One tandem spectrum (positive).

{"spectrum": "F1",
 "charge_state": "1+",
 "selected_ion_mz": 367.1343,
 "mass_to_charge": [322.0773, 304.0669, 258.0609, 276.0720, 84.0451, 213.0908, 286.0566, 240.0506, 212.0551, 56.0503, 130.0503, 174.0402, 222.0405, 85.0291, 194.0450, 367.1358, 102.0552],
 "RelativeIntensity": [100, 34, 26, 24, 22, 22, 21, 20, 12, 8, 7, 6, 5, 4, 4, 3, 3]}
Ion formula probably C13H23N2O10+. (p = 0.86). tR 16.9 min.
Annotated peaks: 56.0503 C3H6N+; 84.0451 C4H6NO+; 85.0291 C4H5O2+; 130.0503 C5H8NO3+; 174.0402 C6H8NO5+; 194.0450 C9H8NO4+; 222.0405 C10H8NO5+; 240.0506 C10H10NO6+; 258.0609 C10H12NO7+; 276.0720 C10H14NO8+ (C3H9NO2 lost); 286.0566 C11H12NO8+ (C2H11NO2 lost); 304.0669 C11H14NO9+ (C2H9NO lost); 322.0773 C11H16NO10+ (C2H7N lost); 367.1358 C13H23N2O10+ (precursor)

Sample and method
Species: Mus musculus
Acquired on: Thermo Q Exactive HF hybrid Orbitrap
Sample: health: normal control; method: HILIC; SeQuant ZIC-pHILIC (150 x 2.1mm, 5um); material: Retina; strain: C57BL/6J; time: postnatal day 10; extract: 80% methanol; treatment: vehicle (PBS)
Project: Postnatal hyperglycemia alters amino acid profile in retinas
